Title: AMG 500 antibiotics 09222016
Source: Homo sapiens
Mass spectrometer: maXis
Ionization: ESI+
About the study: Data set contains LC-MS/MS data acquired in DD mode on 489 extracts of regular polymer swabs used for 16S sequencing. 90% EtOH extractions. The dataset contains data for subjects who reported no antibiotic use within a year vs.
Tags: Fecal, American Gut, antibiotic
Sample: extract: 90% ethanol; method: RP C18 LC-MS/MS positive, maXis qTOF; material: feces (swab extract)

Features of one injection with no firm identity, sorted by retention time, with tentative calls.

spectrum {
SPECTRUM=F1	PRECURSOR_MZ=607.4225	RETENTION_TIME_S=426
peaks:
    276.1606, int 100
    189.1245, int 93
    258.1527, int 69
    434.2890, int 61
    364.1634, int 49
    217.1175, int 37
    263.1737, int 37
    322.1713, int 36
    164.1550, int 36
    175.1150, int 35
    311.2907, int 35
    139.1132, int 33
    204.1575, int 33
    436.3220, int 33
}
Formula: undetermined. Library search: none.

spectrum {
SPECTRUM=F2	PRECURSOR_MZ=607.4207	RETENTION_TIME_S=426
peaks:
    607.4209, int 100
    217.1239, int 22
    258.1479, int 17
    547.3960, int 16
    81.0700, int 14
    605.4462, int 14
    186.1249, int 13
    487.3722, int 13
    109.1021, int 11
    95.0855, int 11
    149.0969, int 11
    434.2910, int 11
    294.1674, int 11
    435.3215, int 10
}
Low-mass fragments fit 95.0855 C7H11+, 81.0700 C6H9+. Formula: undetermined. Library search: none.

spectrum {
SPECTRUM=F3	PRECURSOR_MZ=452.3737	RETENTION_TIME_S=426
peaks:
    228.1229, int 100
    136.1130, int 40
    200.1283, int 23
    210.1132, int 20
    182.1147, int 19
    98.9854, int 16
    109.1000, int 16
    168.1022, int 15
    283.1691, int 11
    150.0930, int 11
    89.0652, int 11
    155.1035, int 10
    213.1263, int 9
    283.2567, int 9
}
Best ion formula, uncertain: C27H50NO4+. Confidence 0.57.
Peak assignments: 228.1229: C11H18NO4+ | 213.1263: C15H17O+ | 200.1283: C10H18NO3+ | 168.1022: C9H14NO2+ | 109.1000: C8H13+

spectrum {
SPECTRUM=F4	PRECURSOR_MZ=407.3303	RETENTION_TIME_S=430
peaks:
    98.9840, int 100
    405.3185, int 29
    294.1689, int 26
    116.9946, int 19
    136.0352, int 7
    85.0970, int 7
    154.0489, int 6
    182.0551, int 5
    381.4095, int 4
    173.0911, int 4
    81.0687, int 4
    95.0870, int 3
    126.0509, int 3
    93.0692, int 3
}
Ion C22H48O4P+, likely [M+H]+ of C22H47O4P; structure open. Confidence 0.87.
Peak assignments: 98.9840: H4O4P+
Structure candidates for C22H47O4P [M+H]+, most likely first: diheptyl octyl phosphate, CCCCCCCCOP(=O)(OCCCCCCC)OCCCCCCC: 0.07 | bis(9-methyldecyl) hydrogen phosphate, CC(C)CCCCCCCCOP(=O)(O)OCCCCCCCCC(C)C: 0.05 | diundecyl hydrogen phosphate, CCCCCCCCCCCOP(=O)(O)OCCCCCCCCCCC: 0.05 | something else: 0.83

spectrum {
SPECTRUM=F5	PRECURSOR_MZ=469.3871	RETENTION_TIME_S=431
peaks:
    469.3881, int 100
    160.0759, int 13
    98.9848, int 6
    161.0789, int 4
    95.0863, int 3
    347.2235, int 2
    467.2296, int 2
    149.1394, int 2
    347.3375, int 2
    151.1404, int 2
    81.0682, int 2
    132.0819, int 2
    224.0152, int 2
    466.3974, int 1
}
Best ion formula, uncertain: C26H54NaO5+. Another ion of the same compound would help confirm this.

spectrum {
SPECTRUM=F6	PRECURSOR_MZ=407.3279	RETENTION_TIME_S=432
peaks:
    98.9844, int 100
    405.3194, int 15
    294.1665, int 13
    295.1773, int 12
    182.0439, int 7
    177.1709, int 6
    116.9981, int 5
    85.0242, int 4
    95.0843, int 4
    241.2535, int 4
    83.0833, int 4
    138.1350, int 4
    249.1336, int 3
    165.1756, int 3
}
Ion C22H48O4P+, likely [M+H]+ of C22H47O4P; structure open. Confidence 0.86.
Peak assignments: 98.9844: H4O4P+ | 95.0843: C7H11+
Structure candidates for C22H47O4P [M+H]+, most likely first: diheptyl octyl phosphate, CCCCCCCCOP(=O)(OCCCCCCC)OCCCCCCC: 0.07 | bis(9-methyldecyl) hydrogen phosphate, CC(C)CCCCCCCCOP(=O)(O)OCCCCCCCCC(C)C: 0.05 | diundecyl hydrogen phosphate, CCCCCCCCCCCOP(=O)(O)OCCCCCCCCCCC: 0.05 | something else: 0.83

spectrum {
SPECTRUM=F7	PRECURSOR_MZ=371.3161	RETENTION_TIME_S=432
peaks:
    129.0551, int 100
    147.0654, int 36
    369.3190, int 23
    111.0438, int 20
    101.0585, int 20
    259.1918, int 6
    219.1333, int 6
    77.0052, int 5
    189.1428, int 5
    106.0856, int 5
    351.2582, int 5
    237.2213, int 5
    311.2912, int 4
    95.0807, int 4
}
Tentatively Di(2-ethylhexyl) adipate, CCCCC(CC)COC(=O)CCCCC(=O)OCC(CC)CCCC (C22H42O4, [M+H]+). This scan alone may not settle the call. Confidence 0.52.
Peak assignments: 237.2213: C16H29O+ (C6H14O3 lost) | 147.0654: C6H11O4+ | 129.0551: C6H9O3+ | 111.0438: C6H7O2+ | 101.0585: C5H9O2+
Structure candidates for C22H42O4 [M+H]+, most likely first: Di(2-ethylhexyl) adipate, CCCCC(CC)COC(=O)CCCCC(=O)OCC(CC)CCCC: 0.52 | Dioctyl adipate, CCCCCCCCOC(=O)CCCCC(=O)OCCCCCCCC: 0.07 | dioctan-2-yl hexanedioate, CCCCCCC(C)OC(=O)CCCCC(=O)OC(C)CCCCCC: 0.03 | something else: 0.38

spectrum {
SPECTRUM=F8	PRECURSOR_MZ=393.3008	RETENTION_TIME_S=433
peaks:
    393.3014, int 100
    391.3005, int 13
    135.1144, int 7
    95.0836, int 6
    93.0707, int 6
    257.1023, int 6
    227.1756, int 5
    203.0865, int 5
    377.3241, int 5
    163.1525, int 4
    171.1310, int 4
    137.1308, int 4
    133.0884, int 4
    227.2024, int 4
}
Best ion formula, uncertain: C24H41O4+. This scan alone may not settle the call.

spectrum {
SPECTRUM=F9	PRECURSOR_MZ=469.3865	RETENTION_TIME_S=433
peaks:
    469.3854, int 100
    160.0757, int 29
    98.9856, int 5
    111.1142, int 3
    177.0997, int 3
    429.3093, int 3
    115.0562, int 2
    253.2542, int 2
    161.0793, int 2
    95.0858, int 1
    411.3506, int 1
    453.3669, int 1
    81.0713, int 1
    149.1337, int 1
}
Best ion formula, uncertain: C26H54NaO5+. Another ion of the same compound would help confirm this.

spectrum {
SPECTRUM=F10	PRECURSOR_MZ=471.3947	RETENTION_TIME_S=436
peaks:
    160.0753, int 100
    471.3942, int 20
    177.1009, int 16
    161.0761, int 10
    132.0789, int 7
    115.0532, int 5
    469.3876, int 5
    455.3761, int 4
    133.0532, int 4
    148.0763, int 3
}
Tentatively N-arachinoyl-5-hydroxytryptamide, CCCCCCCCCCCCCCCCCCCC(=O)NCCc1c[nH]c2ccc(O)cc12 or a related isomer (C30H50N2O2, [M+H]+). Likely class: Indoles and derivatives. Confidence 0.57.
Peak assignments: 177.1009: C10H13N2O+ | 160.0753: C10H10NO+ | 115.0532: C9H7+
Structure candidates for C30H50N2O2 [M+H]+, most likely first: N-arachinoyl-5-hydroxytryptamide, CCCCCCCCCCCCCCCCCCCC(=O)NCCc1c[nH]c2ccc(O)cc12: 0.57 | something else: 0.43

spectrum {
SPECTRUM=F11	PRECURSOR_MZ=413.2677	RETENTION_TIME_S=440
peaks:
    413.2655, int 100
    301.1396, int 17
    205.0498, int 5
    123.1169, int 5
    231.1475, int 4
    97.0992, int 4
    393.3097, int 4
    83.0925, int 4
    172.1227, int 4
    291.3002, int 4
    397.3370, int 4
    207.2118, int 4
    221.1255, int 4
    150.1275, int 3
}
The ion is C24H38NaO4+. This scan alone may not settle the call.

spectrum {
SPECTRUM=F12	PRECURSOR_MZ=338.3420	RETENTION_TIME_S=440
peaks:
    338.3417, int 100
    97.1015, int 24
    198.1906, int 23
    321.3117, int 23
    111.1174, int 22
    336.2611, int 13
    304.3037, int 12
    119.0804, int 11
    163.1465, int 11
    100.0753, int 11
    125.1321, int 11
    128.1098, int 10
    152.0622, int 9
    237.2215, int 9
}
Ion C22H44NO+, likely [M+H]+ of C22H43NO; structure open.

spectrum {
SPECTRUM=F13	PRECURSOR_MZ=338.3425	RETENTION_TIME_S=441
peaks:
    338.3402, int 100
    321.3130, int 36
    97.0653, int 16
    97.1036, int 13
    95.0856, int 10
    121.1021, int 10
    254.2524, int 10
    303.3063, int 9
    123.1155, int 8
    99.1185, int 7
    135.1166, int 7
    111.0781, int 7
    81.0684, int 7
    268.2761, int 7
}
The ion is C22H44NO+.

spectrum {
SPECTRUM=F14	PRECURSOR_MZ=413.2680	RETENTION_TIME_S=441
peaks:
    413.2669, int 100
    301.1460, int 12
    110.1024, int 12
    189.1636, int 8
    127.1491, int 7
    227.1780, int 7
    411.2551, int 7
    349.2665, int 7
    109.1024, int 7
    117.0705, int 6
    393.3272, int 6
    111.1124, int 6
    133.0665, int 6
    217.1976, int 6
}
The ion is C24H38NaO4+. This scan alone may not settle the call.

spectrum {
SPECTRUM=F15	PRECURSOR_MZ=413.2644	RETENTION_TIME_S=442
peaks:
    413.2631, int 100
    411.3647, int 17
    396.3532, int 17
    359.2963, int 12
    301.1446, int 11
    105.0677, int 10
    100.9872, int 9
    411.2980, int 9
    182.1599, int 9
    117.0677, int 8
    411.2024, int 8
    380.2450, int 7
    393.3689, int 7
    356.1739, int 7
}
Best ion formula, uncertain: C24H38NaO4+. This scan alone may not settle the call.

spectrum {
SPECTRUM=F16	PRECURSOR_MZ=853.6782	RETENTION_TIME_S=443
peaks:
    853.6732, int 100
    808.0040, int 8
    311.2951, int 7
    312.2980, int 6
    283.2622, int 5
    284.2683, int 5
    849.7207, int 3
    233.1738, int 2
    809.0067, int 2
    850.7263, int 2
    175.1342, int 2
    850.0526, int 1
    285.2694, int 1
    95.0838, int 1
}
Best ion formula, uncertain: C48H94NaO10+. Another ion of the same compound would help confirm this.

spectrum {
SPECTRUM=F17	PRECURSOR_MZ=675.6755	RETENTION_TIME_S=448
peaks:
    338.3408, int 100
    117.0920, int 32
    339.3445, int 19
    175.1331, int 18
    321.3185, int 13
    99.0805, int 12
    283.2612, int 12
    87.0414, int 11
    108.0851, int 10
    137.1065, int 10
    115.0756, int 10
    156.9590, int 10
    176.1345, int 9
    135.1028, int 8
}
Best ion formula, uncertain: C44H87N2O2+. Confidence 0.57.
Peak assignments: 338.3408: C22H44NO+ | 283.2612: C18H35O2+ | 137.1065: C8H13N2+ | 115.0756: C6H11O2+ | 99.0805: C6H11O+

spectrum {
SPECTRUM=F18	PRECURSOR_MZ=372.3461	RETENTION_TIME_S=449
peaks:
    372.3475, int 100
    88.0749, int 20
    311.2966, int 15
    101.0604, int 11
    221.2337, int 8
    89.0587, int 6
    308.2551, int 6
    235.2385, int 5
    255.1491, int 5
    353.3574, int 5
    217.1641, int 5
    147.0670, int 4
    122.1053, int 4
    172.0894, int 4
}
Best ion formula, uncertain: C22H46NO3+.

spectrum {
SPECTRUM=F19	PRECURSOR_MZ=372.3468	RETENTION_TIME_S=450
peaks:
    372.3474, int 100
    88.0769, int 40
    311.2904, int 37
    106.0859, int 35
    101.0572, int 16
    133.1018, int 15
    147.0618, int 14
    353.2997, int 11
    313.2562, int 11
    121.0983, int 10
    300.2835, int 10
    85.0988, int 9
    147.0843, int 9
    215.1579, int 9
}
Best ion formula, uncertain: C22H46NO3+.

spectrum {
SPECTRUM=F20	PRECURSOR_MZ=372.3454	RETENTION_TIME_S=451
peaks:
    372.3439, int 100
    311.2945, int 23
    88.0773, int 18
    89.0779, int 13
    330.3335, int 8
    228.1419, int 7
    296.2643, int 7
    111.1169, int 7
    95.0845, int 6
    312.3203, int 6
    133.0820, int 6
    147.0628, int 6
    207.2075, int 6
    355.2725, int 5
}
Best ion formula, uncertain: C22H46NO3+. This scan alone may not settle the call.

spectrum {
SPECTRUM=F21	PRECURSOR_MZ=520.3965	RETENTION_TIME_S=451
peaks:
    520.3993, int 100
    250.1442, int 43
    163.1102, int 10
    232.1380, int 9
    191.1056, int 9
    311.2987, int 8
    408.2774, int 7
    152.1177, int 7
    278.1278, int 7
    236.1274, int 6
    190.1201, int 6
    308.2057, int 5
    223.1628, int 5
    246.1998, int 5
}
Best ion formula, uncertain: C31H54NO5+. This scan alone may not settle the call.

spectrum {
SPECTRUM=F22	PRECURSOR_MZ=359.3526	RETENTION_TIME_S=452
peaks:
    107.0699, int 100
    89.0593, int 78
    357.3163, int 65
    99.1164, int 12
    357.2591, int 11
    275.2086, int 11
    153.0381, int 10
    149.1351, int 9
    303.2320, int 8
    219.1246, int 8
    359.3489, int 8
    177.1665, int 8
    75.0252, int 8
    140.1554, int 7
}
Ion C22H47O3+, likely [M+H]+ of C22H46O3; structure open. This scan alone may not settle the call. Confidence 0.87.
Peak assignments: 359.3489: C22H47O3+ (precursor) | 107.0699: C4H11O3+ | 99.1164: C7H15+
Structure candidates for C22H46O3 [M+H]+, most likely first: 2-(2-octadecoxyethoxy)ethanol, CCCCCCCCCCCCCCCCCCOCCOCCO: 0.41 | 2-[2-(16-methylheptadecoxy)ethoxy]ethanol, CC(C)CCCCCCCCCCCCCCCOCCOCCO: 0.03 | 2-methoxy-3-octadecoxypropan-1-ol, CCCCCCCCCCCCCCCCCCOCC(CO)OC: 0.03 | something else: 0.53

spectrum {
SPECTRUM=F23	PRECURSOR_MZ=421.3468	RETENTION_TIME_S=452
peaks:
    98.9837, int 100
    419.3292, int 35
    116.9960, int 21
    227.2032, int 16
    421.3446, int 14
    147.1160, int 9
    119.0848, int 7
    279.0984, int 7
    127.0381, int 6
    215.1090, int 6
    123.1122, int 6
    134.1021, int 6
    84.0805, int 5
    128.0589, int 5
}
Low-mass fragments fit 147.1160 C11H15+, 119.0848 C9H11+, 84.0805 C5H10N+. Formula: undetermined. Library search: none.

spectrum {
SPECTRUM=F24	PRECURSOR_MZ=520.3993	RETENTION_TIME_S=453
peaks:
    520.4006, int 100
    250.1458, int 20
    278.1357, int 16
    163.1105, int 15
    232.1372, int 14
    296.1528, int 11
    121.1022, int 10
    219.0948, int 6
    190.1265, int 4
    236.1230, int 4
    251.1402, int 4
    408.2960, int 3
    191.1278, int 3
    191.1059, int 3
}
Best ion formula, uncertain: C31H54NO5+. This scan alone may not settle the call.

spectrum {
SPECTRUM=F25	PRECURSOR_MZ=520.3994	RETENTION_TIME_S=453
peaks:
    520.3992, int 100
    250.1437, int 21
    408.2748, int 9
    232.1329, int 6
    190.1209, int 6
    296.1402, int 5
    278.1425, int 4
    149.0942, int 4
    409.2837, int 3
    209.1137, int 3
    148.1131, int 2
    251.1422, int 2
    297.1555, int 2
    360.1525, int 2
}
Best ion formula, uncertain: C31H54NO5+. This scan alone may not settle the call. Confidence 0.82.
Peak assignments: 520.3992: C31H54NO5+ (precursor) | 408.2748: C23H38NO5+ (C8H16 lost) | 297.1555: C15H23NO5+• | 251.1422: C18H19O+ | 250.1437: C14H20NO3+ | 232.1329: C14H18NO2+

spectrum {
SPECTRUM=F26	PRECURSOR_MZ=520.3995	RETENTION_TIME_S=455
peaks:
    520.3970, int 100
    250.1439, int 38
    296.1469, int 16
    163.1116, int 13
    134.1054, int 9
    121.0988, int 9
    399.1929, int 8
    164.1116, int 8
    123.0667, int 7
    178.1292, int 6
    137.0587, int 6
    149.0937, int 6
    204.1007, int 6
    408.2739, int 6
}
Best ion formula, uncertain: C31H54NO5+. This scan alone may not settle the call. Confidence 0.82.
Peak assignments: 520.3970: C31H54NO5+ (precursor) | 408.2739: C23H38NO5+ (C8H16 lost) | 296.1469: C15H22NO5+ | 250.1439: C14H20NO3+ | 204.1007: C12H14NO2+ | 163.1116: C11H15O+ | 137.0587: C8H9O2+ | 123.0667: C7H9NO+•

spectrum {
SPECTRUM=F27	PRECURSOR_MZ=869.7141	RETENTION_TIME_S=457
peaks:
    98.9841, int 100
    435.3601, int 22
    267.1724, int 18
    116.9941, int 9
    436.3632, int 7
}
Best ion formula, uncertain: C48H103O8P2+. Another ion of the same compound would help confirm this. Confidence 0.72.
Peak assignments: 98.9841: H4O4P+

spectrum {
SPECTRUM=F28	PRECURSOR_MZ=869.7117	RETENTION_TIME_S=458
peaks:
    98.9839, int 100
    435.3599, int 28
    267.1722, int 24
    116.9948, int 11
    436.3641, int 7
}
Tentatively Tris(2-ethylhexyl)phosphate, CCCCC(CC)COP(=O)(OCC(CC)CCCC)OCC(CC)CCCC or a related isomer (C24H51O4P, [2M+H]+). Another ion of the same compound would help confirm this. Confidence 0.52.
Peak assignments: 98.9839: H4O4P+

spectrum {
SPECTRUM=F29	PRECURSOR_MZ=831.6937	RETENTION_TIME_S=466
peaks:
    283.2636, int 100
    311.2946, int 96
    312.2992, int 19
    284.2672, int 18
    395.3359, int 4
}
Best ion formula, uncertain: C48H95O10+. Another ion of the same compound would help confirm this. Confidence 0.57.
Peak assignments: 311.2946: C20H39O2+ | 283.2636: C18H35O2+
